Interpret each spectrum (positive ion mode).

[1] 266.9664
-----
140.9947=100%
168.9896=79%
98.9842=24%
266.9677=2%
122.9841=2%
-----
Likely 2,3-Bisphosphoglyceric acid, O=C(O)C(COP(=O)(O)O)OP(=O)(O)O (C3H8O10P2, [M+H]+). Elutes at 2.6 min.
Ranked candidates for C3H8O10P2 [M+H]+: 0.77 2,3-Bisphosphoglyceric acid, O=C(O)C(COP(=O)(O)O)OP(=O)(O)O | 0.09 1,3-Bisphosphoglyceric acid, O=C(OP(=O)(O)O)C(O)COP(=O)(O)O | 0.03 (1,2-dihydroxy-3-oxo-3-phosphonooxypropyl)phosphonic acid, O=C(OP(=O)(O)O)C(O)C(O)P(=O)(O)O | 0.11 none of these
Peaks: 266.9677 precursor | 168.9896 C3H6O6P+ | 140.9947 C2H6O5P+ | 98.9842 H4O4P+

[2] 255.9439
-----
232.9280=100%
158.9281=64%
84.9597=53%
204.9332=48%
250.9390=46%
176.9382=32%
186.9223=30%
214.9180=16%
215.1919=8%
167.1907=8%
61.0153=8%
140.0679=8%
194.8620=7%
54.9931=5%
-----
Reads as inorganic or metal-containing ion. Elutes at 3.4 min.

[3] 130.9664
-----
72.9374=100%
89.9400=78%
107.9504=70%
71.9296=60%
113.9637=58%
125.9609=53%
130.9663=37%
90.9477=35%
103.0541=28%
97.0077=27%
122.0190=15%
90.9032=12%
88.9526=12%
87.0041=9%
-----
Likely iron adduct ion: FeC2H5NO2+. Elutes at 3.1 min.

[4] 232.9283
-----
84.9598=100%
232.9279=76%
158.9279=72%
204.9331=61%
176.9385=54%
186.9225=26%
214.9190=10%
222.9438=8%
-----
Reads as inorganic or metal-containing ion. Elutes at 2.7 min.

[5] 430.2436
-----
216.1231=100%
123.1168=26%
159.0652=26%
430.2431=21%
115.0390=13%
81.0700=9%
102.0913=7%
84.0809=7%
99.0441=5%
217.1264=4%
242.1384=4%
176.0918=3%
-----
Likely COC(=O)CCC(=O)OCCN1C(C)(C)CC(OC(=O)CCC(=O)OC)CC1(C)C (C21H35NO8, [M+H]+). Elutes at 3.1 min.
Ranked candidates for C21H35NO8 [M+H]+: 0.78 COC(=O)CCC(=O)OCCN1C(C)(C)CC(OC(=O)CCC(=O)OC)CC1(C)C | 0.22 none of these
Peaks: 430.2431 precursor | 216.1231 C10H18NO4+ | 159.0652 C7H11O4+ | 123.1168 C9H15+ | 115.0390 C5H7O3+ | 102.0913 C5H12NO+ | 99.0441 C5H7O2+ | 84.0809 C5H10N+ tetrahydropyridinium (piperidine type) | 81.0700 C6H9+

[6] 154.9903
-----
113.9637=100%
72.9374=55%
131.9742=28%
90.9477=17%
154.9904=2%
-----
Reads as inorganic or metal-containing ion. Elutes at 3.1 min.

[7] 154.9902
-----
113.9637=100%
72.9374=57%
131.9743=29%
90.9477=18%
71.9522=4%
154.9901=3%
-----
Reads as inorganic or metal-containing ion. Elutes at 3.7 min.

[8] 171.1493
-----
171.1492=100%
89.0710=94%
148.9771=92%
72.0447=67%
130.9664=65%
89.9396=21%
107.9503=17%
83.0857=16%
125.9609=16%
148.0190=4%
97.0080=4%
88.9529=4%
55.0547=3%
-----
[M+H]+ of C9H18N2O; best candidate, uncertain: 3-Cyclohexyl-1,1-dimethylurea, CN(C)C(=O)NC1CCCCC1. Elutes at 3.1 min.

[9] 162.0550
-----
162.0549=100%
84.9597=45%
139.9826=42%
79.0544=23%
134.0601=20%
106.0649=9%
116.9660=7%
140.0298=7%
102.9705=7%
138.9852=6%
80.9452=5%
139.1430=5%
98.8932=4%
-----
Composition C9H8NO2+; not identified further. This scan alone may not settle the call. Elutes at 3.5 min.

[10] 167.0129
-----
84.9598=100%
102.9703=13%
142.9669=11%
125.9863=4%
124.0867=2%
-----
Likely calcium adduct ion: CaC5H7N2O2+. Elutes at 2.9 min.

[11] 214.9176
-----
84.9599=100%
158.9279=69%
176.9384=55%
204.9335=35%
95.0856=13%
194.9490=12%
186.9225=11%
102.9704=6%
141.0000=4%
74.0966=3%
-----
Reads as inorganic or metal-containing ion. Elutes at 2.7 min.

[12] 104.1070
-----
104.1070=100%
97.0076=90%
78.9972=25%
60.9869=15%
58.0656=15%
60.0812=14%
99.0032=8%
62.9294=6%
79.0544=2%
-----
Composition C5H14NO+; not identified further. Some main peaks are unassigned, so the spectrum may be mixed. Elutes at 3.7 min.

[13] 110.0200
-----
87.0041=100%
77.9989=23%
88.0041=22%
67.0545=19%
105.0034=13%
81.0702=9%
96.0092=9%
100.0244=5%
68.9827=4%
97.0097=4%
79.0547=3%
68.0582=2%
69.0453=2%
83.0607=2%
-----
Likely magnesium adduct ion: MgC2H4N3O+. This scan alone may not settle the call. Elutes at 3.4 min.

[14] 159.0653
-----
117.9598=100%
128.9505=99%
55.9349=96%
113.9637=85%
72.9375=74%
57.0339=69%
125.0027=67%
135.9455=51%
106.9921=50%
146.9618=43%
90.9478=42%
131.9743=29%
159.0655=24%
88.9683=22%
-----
Best ion formula, uncertain: C7H11O4+. This scan alone may not settle the call. Some main peaks are unassigned, so the spectrum may be mixed. Elutes at 2.9 min.

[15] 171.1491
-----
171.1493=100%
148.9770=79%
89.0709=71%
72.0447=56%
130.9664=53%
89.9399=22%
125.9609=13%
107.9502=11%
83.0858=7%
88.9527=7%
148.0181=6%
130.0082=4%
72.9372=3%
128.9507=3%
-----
Best ion formula, uncertain: C9H19N2O+. Elutes at 3.6 min.

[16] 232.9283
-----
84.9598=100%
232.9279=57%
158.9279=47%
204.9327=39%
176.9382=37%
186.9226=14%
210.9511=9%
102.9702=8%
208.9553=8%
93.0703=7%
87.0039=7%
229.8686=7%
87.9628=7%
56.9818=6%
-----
Reads as inorganic or metal-containing ion. Elutes at 3.3 min.

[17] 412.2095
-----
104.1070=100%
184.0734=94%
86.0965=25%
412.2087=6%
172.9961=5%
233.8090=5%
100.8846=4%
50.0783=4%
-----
Tentatively the lipid LPC 9:1;O (C17H34NO8P, [M+H]+). Elutes at 2.7 min.
Peaks: 412.2087 precursor | 184.0734 C5H15NO4P+ | 104.1070 C5H14NO+ | 86.0965 C5H12N+

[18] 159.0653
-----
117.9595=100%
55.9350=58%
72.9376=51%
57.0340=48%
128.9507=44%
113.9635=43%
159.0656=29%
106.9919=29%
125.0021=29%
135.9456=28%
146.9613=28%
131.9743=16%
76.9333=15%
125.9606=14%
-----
Best ion formula, uncertain: C7H11O4+. This scan alone may not settle the call. Some main peaks are unassigned, so the spectrum may be mixed. Elutes at 3.4 min.

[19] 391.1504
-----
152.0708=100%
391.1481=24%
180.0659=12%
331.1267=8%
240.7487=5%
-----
Best ion formula, uncertain: C19H23N2O7+. Elutes at 3.0 min.
Ranked candidates for C19H22N2O7 [M+H]+: 0.23 COC(=O)c1cc(OC)c(OC)cc1NC(=O)Nc1ccc(OC)cc1OC | 0.04 COC(=O)C(Cc1ccc(O)c(O)c1)NC(=O)C(N)Cc1ccc(O)c(O)c1 | 0.04 COc1cc(CC(NC(=O)C(N)Cc2ccc(O)c(O)c2)C(=O)O)ccc1O | 0.69 none of these
Peaks: 391.1481 precursor | 180.0659 C9H10NO3+ | 152.0708 C8H10NO2+

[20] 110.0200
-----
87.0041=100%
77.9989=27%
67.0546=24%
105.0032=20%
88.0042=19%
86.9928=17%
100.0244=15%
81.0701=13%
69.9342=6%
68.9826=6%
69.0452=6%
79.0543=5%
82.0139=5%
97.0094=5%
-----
Likely magnesium adduct ion: MgC2H4N3O+. This scan alone may not settle the call. Elutes at 2.9 min.

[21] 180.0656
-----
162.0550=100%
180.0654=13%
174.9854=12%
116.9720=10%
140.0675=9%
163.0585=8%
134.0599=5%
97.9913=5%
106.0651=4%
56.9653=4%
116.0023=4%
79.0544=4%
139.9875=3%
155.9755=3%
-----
C9H10NO3+; most likely C9H9NO3 as [M+H]+. No structure assigned. Elutes at 3.5 min.
Ranked candidates for C9H9NO3 [M+H]+: 0.11 O=C(O)c1cc2c(nc1O)CCC2 | 0.03 7-(hydroxymethyl)-4-methyl-1H-furo[3,4-c]pyridin-3-one, Cc1ncc(CO)c2c1C(=O)OC2 | 0.86 none of these
Peaks: 180.0654 precursor | 162.0550 C9H8NO2+ | 134.0599 C8H8NO+ | 106.0651 C7H8N+

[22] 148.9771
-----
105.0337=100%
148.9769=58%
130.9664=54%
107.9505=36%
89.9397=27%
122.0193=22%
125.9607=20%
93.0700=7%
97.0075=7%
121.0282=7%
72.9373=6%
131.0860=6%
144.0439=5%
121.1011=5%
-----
Likely iron adduct ion: FeC2H7NO3+. Elutes at 3.4 min.

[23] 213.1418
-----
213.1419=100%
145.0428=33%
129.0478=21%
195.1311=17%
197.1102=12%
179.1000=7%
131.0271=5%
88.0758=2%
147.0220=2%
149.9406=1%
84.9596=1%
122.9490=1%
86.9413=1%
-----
Mass differences fit H2O to 195.1311. Elutes at 3.6 min.

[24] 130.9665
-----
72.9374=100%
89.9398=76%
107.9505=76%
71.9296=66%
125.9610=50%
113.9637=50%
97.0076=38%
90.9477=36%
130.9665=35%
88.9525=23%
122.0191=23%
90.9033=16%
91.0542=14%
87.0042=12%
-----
Likely iron adduct ion: FeC2H5NO2+. Elutes at 3.6 min.

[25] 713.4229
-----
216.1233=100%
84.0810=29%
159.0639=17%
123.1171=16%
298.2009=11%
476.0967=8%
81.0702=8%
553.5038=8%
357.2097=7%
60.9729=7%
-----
Best ion formula, uncertain: C36H61N2O12+. Elutes at 3.2 min.
Peaks: 298.2009 C16H28NO4+ | 216.1233 C10H18NO4+ | 123.1171 C9H15+ | 84.0810 C5H10N+ | 81.0702 C6H9+

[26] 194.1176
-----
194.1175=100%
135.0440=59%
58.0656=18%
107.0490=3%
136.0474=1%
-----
[M]+ of C11H16NO2; best candidate, uncertain: (4-carboxyphenyl)methyl-trimethylazanium, C[N+](C)(C)Cc1ccc(C(=O)O)cc1. Elutes at 3.2 min.
Ranked candidates for C11H16NO2 [M]+: 0.58 (4-carboxyphenyl)methyl-trimethylazanium, C[N+](C)(C)Cc1ccc(C(=O)O)cc1 | 0.06 (3-carboxyphenyl)methyl-trimethylazanium, C[N+](C)(C)Cc1cccc(C(=O)O)c1 | 0.36 none of these
Peaks: 194.1175 precursor | 135.0440 C8H7O2+ | 107.0490 C7H7O+ | 58.0656 C3H8N+

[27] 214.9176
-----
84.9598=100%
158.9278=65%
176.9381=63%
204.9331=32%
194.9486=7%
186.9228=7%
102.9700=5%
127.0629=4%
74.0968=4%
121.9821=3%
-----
Reads as inorganic or metal-containing ion. Elutes at 3.2 min.

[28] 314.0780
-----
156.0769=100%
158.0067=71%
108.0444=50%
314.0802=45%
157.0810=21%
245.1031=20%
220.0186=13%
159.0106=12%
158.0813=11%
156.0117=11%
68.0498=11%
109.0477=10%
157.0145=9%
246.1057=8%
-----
Small ions: 158.0813 C7H12NO3+, 156.0769 C6H10N3O2+, 108.0444 C6H6NO+, 68.0498 C4H6N+. Elutes at 3.6 min.

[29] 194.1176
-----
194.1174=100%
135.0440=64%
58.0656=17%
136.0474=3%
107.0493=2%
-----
[M]+ of C11H16NO2; best candidate, uncertain: (4-carboxyphenyl)methyl-trimethylazanium, C[N+](C)(C)Cc1ccc(C(=O)O)cc1. Elutes at 2.7 min.
Ranked candidates for C11H16NO2 [M]+: 0.58 (4-carboxyphenyl)methyl-trimethylazanium, C[N+](C)(C)Cc1ccc(C(=O)O)cc1 | 0.06 (3-carboxyphenyl)methyl-trimethylazanium, C[N+](C)(C)Cc1cccc(C(=O)O)c1 | 0.36 none of these
Peaks: 194.1174 precursor | 135.0440 C8H7O2+ | 58.0656 C3H8N+

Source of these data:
Species: Mus musculus
Mass spectrometer: Q Exactive
Preparation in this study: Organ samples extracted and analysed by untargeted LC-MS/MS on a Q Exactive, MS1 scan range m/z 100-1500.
Run details: sex: female
Title: ABX 3D Mouse Plates 22-28
Repository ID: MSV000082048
